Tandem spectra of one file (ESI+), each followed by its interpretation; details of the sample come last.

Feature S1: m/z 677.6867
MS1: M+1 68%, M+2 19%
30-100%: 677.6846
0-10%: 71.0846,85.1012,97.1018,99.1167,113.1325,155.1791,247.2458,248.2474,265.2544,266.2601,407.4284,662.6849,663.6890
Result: Candidate ion formulas, none certain: C45H89O3+ (70% of fragment height). The first would be C45H88O3 as [M+H]+. If C45H89O3+: fragment formulas: 407.4284 C28H55O+, 265.2544 C18H33O+, 155.1791 C11H23+, 113.1325 C8H17+, 99.1167 C7H15+, 97.1018 C7H13+, 85.1012 C6H13+. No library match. RT = 15.0 min

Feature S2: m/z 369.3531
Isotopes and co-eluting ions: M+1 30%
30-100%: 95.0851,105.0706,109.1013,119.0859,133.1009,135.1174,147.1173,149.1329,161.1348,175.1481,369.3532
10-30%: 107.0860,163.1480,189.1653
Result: Tentatively 5beta-cholestane-3alpha,7alpha-diol, CC(C)CCCC(C)C1CCC2C3C(O)CC4CC(O)CCC4(C)C3CCC12C or a related isomer (C27H48O2, [M+H-2H2O]+). Class: Steroids and steroid derivatives. RT = 15.0 min.
Peak assignments: 369.3532 precursor; 189.1653 C14H21+; 175.1481 C13H19+; 163.1480 C12H19+; 149.1329 C11H17+; 147.1173 C11H15+; 135.1174 C10H15+; 133.1009 C10H13+; 119.0859 C9H11+; 109.1013 C8H13+; 107.0860 C8H11+; 105.0706 C8H9+; 95.0851 C7H11+
Possible structures for C27H48O2 [M+H-2H2O]+ (probability): 5-beta-cholestan-3-beta,6-beta-diol, CC(C)CCCC(C)C1CCC2C3CC(O)C4CC(O)CCC4(C)C3CCC12C: 13%; CC(C)CCCC(C)C1CCC2C3CCC4CC(O)CC(O)C4(C)C3CCC12C: 6%; 5beta-cholestane-3alpha,7alpha-diol, CC(C)CCCC(C)C1CCC2C3C(O)CC4CC(O)CCC4(C)C3CCC12C: 5%; 5alpha-Hydroxycholesterol, CC(C)CCCC(C)C1CCC2C3CCC4(O)CC(O)CCC4(C)C3CCC12C: 5%; none of these: 71%

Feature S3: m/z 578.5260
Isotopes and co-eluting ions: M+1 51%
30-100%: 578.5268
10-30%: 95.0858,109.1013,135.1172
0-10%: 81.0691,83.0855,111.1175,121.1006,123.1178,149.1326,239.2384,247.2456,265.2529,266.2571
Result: Best ion formula, uncertain: C37H69O4+. RT = 15.0 min

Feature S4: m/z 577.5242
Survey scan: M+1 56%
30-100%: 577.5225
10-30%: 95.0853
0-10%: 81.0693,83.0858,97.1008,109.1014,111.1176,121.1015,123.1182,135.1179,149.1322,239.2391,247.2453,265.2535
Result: Likely formula C37H70O5 ([M+H-H2O]+, ion C37H69O4+). RT = 15.0 min.
Peak assignments: 577.5225 precursor; 265.2535 C18H33O+; 239.2391 C16H31O+; 149.1322 C11H17+; 135.1179 C10H15+; 123.1182 C9H15+; 121.1015 C9H13+; 111.1176 C8H15+; 109.1014 C8H13+; 97.1008 C7H13+; 95.0853 C7H11+; 83.0858 C6H11+; 81.0693 C6H9+

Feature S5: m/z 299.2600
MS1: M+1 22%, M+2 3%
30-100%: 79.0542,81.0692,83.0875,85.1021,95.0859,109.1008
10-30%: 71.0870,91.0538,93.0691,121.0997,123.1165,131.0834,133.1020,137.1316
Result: Best ion formula, uncertain: C18H35O3+. RT = 15.0 min.
Peak assignments: 133.1020 C10H13+; 123.1165 C9H15+; 109.1008 C8H13+; 95.0859 C7H11+; 91.0538 C7H7+; 85.1021 C6H13+; 81.0692 C6H9+; 79.0542 C6H7+

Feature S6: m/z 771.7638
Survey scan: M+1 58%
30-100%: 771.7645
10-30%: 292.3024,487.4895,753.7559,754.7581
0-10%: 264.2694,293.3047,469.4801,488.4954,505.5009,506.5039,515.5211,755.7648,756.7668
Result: No formula scored well. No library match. RT = 15.0 min

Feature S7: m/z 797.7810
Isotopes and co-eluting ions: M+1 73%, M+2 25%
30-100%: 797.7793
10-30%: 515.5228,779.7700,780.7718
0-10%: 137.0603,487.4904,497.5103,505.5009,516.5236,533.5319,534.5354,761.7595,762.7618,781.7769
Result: Precursor loses H2O to 779.7700, 2 H2O to 761.7595. No formula scored well. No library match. RT = 15.0 min

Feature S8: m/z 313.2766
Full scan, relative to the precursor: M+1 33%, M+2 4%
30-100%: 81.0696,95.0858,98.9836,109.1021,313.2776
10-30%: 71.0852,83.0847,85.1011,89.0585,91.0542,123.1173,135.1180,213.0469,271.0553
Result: Fragments with one fitting formula: 109.1021 C8H13+, 95.0858 C7H11+, 91.0542 C7H7+, 85.1011 C6H13+, 81.0696 C6H9+, 71.0852 C5H11+. Commonly read as 91.0542 (benzyl or tropylium), though other structures fit. Candidate ion formulas, none certain: C19H37O3+ (58% of fragment height). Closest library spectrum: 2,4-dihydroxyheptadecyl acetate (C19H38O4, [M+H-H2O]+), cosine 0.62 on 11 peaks; too weak to name it. RT = 15.0 min

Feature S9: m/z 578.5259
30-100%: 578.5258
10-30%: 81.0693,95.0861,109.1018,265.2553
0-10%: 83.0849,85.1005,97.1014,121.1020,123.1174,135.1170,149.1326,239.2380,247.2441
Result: Best ion formula, uncertain: C37H69O4+. RT = 15.0 min

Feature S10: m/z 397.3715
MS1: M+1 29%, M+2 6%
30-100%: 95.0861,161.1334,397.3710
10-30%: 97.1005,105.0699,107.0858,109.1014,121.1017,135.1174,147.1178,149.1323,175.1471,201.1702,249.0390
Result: Candidate ion formulas, none certain: C25H49O3+ (74% of fragment height). If C25H49O3+: peaks explained: 161.1334 C12H17+, 149.1323 C11H17+, 147.1178 C11H15+, 135.1174 C10H15+, 121.1017 C9H13+, 109.1014 C8H13+, 107.0858 C8H11+, 105.0699 C8H9+, 97.1005 C7H13+, 95.0861 C7H11+. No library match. RT = 15.0 min

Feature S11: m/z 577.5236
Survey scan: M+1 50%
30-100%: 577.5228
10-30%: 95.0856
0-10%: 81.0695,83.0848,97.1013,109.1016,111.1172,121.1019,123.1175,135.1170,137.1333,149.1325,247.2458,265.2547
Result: Likely formula C37H70O5 ([M+H-H2O]+, ion C37H69O4+). RT = 15.0 min.
Peak assignments: 577.5228 precursor; 265.2547 C18H33O+; 149.1325 C11H17+; 137.1333 C10H17+; 135.1170 C10H15+; 123.1175 C9H15+; 121.1019 C9H13+; 111.1172 C8H15+; 109.1016 C8H13+; 97.1013 C7H13+; 95.0856 C7H11+; 83.0848 C6H11+; 81.0695 C6H9+

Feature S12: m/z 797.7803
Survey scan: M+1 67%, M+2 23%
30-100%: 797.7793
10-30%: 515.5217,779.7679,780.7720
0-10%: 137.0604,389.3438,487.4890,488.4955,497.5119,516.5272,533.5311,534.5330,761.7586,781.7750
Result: Precursor loses H2O to 779.7679, 2 H2O to 761.7586. No formula scored well. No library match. RT = 15.0 min

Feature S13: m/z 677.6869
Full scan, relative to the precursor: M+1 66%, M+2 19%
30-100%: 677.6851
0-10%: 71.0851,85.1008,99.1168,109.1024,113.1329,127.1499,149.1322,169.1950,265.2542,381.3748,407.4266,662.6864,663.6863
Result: Fragments with one fitting formula: 169.1950 C12H25+, 113.1329 C8H17+, 109.1024 C8H13+, 99.1168 C7H15+, 85.1008 C6H13+, 71.0851 C5H11+. No formula scored well. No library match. RT = 15.0 min

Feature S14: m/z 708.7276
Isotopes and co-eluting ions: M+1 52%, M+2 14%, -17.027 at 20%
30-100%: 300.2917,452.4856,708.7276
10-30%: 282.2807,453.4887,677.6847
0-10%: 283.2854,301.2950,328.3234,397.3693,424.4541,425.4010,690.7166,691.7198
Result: Best ion formula, uncertain: C46H94NO3+. RT = 15.0 min.
Peak assignments: 708.7276 precursor; 690.7166 C46H92NO2+ (H2O lost); 677.6847 C45H89O3+ (CH5N lost); 452.4856 C30H62NO+; 425.4010 C27H53O3+; 424.4541 C28H58NO+; 397.3693 C25H49O3+; 328.3234 C20H42NO2+; 300.2917 C18H38NO2+; 282.2807 C18H36NO+

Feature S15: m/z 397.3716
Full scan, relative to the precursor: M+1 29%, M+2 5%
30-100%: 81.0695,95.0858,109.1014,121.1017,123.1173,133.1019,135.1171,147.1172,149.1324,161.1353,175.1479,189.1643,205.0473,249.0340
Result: Candidate ion formulas, none certain: C25H49O3+ (77% of fragment height). If C25H49O3+: peaks explained: 189.1643 C14H21+, 175.1479 C13H19+, 149.1324 C11H17+, 147.1172 C11H15+, 135.1171 C10H15+, 133.1019 C10H13+, 123.1173 C9H15+, 121.1017 C9H13+, 109.1014 C8H13+, 95.0858 C7H11+, 81.0695 C6H9+. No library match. RT = 15.0 min

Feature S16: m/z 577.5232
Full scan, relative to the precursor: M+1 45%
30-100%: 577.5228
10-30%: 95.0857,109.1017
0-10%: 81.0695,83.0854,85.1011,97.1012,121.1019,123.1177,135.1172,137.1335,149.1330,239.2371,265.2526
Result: Likely formula C37H70O5 ([M+H-H2O]+, ion C37H69O4+). RT = 15.0 min.
Peak assignments: 577.5228 precursor; 265.2526 C18H33O+; 239.2371 C16H31O+; 149.1330 C11H17+; 137.1335 C10H17+; 135.1172 C10H15+; 123.1177 C9H15+; 121.1019 C9H13+; 109.1017 C8H13+; 97.1012 C7H13+; 95.0857 C7H11+; 85.1011 C6H13+; 83.0854 C6H11+; 81.0695 C6H9+

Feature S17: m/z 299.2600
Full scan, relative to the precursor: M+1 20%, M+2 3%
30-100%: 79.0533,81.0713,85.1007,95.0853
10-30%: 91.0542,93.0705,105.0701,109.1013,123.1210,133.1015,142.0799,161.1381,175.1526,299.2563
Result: Best ion formula, uncertain: C18H35O3+. A better scan would help confirm this. RT = 15.0 min.
Peak assignments: 299.2563 precursor; 133.1015 C10H13+; 109.1013 C8H13+; 105.0701 C8H9+; 95.0853 C7H11+; 93.0705 C7H9+; 91.0542 C7H7+; 85.1007 C6H13+

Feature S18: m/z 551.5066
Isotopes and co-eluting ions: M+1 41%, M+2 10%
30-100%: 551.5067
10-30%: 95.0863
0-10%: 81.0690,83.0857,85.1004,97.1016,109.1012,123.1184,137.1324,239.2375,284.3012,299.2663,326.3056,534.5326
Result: Fragments with one fitting formula: 137.1324 C10H17+, 109.1012 C8H13+, 97.1016 C7H13+, 95.0863 C7H11+, 85.1004 C6H13+, 83.0857 C6H11+. No formula scored well. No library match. RT = 15.0 min

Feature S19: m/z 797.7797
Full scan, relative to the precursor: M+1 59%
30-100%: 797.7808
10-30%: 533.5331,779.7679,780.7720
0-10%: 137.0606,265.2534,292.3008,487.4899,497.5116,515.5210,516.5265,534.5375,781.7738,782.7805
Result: Precursor loses H2O to 779.7679. No formula scored well. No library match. RT = 15.0 min

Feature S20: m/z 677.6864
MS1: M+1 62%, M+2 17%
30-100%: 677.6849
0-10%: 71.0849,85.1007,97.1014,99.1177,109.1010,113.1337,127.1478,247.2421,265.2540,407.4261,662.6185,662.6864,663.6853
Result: Fragments with one fitting formula: 127.1478 C9H19+, 113.1337 C8H17+, 109.1010 C8H13+, 99.1177 C7H15+, 97.1014 C7H13+, 85.1007 C6H13+, 71.0849 C5H11+. No formula scored well. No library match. RT = 15.1 min

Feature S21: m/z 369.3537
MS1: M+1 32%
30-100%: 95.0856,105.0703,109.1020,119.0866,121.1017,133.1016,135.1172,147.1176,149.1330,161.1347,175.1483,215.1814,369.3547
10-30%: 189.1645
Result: Tentatively 5beta-cholestane-3alpha,7alpha-diol, CC(C)CCCC(C)C1CCC2C3C(O)CC4CC(O)CCC4(C)C3CCC12C or a related isomer (C27H48O2, [M+H-2H2O]+). RT = 15.1 min.
Peak assignments: 369.3547 precursor; 215.1814 C16H23+; 189.1645 C14H21+; 175.1483 C13H19+; 149.1330 C11H17+; 147.1176 C11H15+; 135.1172 C10H15+; 133.1016 C10H13+; 121.1017 C9H13+; 119.0866 C9H11+; 109.1020 C8H13+; 105.0703 C8H9+; 95.0856 C7H11+
Possible structures for C27H48O2 [M+H-2H2O]+ (probability): 5-beta-cholestan-3-beta,6-beta-diol, CC(C)CCCC(C)C1CCC2C3CC(O)C4CC(O)CCC4(C)C3CCC12C: 13%; CC(C)CCCC(C)C1CCC2C3CCC4CC(O)CC(O)C4(C)C3CCC12C: 6%; 5beta-cholestane-3alpha,7alpha-diol, CC(C)CCCC(C)C1CCC2C3C(O)CC4CC(O)CCC4(C)C3CCC12C: 5%; 5alpha-Hydroxycholesterol, CC(C)CCCC(C)C1CCC2C3CCC4(O)CC(O)CCC4(C)C3CCC12C: 5%; none of these: 71%

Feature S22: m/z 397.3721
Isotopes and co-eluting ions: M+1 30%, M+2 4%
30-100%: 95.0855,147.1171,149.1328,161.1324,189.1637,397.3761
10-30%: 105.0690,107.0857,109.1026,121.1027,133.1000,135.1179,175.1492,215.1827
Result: Fragments with one fitting formula: 161.1324 C12H17+, 149.1328 C11H17+, 147.1171 C11H15+, 135.1179 C10H15+, 109.1026 C8H13+, 107.0857 C8H11+, 95.0855 C7H11+. Candidate ion formulas, none certain: C25H49O3+ (64% of fragment height). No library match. RT = 15.1 min

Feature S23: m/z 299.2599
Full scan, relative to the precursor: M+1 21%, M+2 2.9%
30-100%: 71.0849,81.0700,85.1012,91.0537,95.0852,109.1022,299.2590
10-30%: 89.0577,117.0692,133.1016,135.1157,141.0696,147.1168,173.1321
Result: Best ion formula, uncertain: C18H35O3+. RT = 15.1 min.
Peak assignments: 299.2590 precursor; 147.1168 C11H15+; 133.1016 C10H13+; 117.0692 C9H9+; 109.1022 C8H13+; 95.0852 C7H11+; 91.0537 C7H7+; 85.1012 C6H13+; 81.0700 C6H9+; 71.0849 C5H11+
Possible structures for C18H34O3 [M+H]+ (probability): CCCCCCCCCCCCCC(=O)OCC=CCO (in silico): 9%; 2-oxoethyl hexadecanoate, CCCCCCCCCCCCCCCC(=O)OCC=O: 4%; none of these: 87%

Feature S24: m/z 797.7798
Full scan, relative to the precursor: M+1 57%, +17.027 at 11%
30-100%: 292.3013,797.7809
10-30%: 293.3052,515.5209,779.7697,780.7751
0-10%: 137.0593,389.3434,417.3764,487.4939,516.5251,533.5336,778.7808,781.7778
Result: Precursor loses H2O to 779.7697. No formula scored well. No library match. RT = 15.1 min

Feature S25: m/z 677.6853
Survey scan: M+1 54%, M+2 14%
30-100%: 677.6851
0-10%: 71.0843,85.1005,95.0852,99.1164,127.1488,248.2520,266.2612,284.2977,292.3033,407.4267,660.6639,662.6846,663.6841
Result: Fragments with one fitting formula: 127.1488 C9H19+, 99.1164 C7H15+, 95.0852 C7H11+, 85.1005 C6H13+. No formula scored well. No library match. RT = 15.1 min

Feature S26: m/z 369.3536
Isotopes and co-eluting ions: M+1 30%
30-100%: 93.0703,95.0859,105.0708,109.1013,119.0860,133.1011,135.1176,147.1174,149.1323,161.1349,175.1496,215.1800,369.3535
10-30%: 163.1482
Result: Composition C27H45+; not identified further. RT = 15.1 min.
Peak assignments: 369.3535 precursor; 215.1800 C16H23+; 175.1496 C13H19+; 163.1482 C12H19+; 149.1323 C11H17+; 147.1174 C11H15+; 135.1176 C10H15+; 133.1011 C10H13+; 119.0860 C9H11+; 109.1013 C8H13+; 105.0708 C8H9+; 95.0859 C7H11+; 93.0703 C7H9+

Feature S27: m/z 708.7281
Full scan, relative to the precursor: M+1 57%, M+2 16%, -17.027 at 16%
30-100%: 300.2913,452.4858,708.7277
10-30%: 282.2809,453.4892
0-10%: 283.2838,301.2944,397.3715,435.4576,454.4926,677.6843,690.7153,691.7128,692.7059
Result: Best ion formula, uncertain: C46H94NO3+. RT = 15.1 min.
Peak assignments: 708.7277 precursor; 690.7153 C46H92NO2+ (H2O lost); 677.6843 C45H89O3+ (CH5N lost); 452.4858 C30H62NO+; 435.4576 C30H59O+; 397.3715 C25H49O3+; 300.2913 C18H38NO2+; 282.2809 C18H36NO+

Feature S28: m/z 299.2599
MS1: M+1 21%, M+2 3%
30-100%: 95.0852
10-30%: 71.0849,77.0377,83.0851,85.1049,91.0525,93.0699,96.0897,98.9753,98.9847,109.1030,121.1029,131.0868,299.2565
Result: Composition C18H35O3+; not identified further. RT = 15.1 min

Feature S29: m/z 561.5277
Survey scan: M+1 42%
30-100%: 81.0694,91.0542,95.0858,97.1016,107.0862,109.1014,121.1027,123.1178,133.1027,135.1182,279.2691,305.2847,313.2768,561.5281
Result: Candidate ion formulas, none certain: C37H69O3+ (85% of fragment height). If C37H69O3+: fragment formulas: 313.2768 C19H37O3+, 305.2847 C21H37O+, 279.2691 C19H35O+, 135.1182 C10H15+, 133.1027 C10H13+, 123.1178 C9H15+, 109.1014 C8H13+, 107.0862 C8H11+, 97.1016 C7H13+, 95.0858 C7H11+, 91.0542 C7H7+, 81.0694 C6H9+. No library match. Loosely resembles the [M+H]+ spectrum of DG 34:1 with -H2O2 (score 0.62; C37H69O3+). RT = 15.1 min

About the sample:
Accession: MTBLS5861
